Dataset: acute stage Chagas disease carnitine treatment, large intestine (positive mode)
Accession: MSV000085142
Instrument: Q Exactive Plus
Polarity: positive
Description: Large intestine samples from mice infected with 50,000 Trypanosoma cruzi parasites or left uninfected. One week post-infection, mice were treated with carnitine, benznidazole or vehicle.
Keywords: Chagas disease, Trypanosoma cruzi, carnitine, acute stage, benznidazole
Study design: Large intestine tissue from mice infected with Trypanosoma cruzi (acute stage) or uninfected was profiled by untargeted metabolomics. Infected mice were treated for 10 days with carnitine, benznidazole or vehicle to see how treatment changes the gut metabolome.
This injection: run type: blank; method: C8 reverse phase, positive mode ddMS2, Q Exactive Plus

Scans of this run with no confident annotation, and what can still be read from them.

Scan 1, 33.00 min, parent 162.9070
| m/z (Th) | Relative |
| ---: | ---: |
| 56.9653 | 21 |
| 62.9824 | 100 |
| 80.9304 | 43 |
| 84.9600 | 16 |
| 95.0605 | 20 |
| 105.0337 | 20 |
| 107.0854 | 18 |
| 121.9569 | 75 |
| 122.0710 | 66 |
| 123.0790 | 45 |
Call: Not annotated.

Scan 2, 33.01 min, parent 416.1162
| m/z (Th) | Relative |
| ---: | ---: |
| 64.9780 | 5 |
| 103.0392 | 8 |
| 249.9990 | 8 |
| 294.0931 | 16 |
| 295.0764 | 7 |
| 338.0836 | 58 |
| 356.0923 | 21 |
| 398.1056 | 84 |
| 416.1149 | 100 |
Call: Ion C15H23NNaO11+, likely [M+Na]+ of C15H23NO11; structure open. Estimated probability 0.74.
Assigned peaks: m/z 103.0392 C4H7O3+ | m/z 338.0836 C12H18O11+• | m/z 398.1056 C15H21NNaO10+ | m/z 416.1149 C15H23NNaO11+ (precursor)
Chance of each structure for C15H23NO11 [M+Na]+: CC(=O)NC1C(O)CC(O)(C(=O)O)OC1C(OC(C)=O)C(O)COC(C)=O, p=0.13 | CC(=O)NC1C(O)CC(O)(C(=O)O)OC1C(O)C(COC(C)=O)OC(C)=O, p=0.08 | CC(=O)NC(C(O)CC(=O)C(=O)O)C(O)C(OC(C)=O)C(O)COC(C)=O, p=0.04 | CC(=O)NC1C(OC(C)=O)CC(O)(C(=O)O)OC1C(O)C(O)COC(C)=O (in silico), p=0.03 | something else, p=0.72

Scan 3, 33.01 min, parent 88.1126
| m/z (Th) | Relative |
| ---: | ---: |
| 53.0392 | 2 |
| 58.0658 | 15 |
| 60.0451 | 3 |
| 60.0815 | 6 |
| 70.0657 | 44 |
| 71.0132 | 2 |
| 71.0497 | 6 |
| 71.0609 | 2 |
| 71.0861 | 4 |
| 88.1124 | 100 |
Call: Ion C5H14N+, likely [M+H]+ of C5H13N; structure open.

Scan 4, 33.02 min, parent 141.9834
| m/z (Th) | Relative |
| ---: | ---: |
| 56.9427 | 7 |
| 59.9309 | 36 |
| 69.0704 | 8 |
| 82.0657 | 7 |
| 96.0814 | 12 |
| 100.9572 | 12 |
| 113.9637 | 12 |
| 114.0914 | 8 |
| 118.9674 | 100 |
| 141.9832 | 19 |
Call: No annotation.

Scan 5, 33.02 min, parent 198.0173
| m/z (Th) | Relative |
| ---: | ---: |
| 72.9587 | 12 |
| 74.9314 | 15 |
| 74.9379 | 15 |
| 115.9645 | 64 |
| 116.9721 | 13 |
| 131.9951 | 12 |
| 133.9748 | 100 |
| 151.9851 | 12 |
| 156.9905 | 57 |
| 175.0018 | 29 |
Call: Reads as inorganic or metal-containing ion. Estimated probability 0.80.

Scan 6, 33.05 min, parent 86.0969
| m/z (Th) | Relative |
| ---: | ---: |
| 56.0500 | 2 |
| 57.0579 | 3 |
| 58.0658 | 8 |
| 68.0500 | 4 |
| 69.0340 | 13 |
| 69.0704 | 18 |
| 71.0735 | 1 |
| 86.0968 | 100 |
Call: Mass differences fit NH3 to 69.0704, C2H4 to 58.0658.

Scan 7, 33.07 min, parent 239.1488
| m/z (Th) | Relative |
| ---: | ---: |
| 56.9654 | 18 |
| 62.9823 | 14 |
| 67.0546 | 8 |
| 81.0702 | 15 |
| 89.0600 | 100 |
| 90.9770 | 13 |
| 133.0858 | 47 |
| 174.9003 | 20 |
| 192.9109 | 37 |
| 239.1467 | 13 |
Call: [M+H]+ of C10H22O6; best candidate, uncertain: pentaethylene glycol, OCCOCCOCCOCCOCCO. Estimated probability 0.62.
Assigned peaks: m/z 67.0546 C5H7+ | m/z 81.0702 C6H9+ | m/z 89.0600 C4H9O2+ | m/z 133.0858 C6H13O3+ | m/z 239.1467 C10H23O6+ (precursor)
Chance of each structure for C10H22O6 [M+H]+: pentaethylene glycol, OCCOCCOCCOCCOCCO, p=0.62 | something else, p=0.38

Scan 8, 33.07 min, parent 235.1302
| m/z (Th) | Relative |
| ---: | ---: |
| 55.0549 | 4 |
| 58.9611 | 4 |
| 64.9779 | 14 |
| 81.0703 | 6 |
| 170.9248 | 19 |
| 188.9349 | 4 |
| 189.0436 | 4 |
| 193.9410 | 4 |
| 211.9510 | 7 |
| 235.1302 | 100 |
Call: By mass alone: 81.0703 C6H9+.
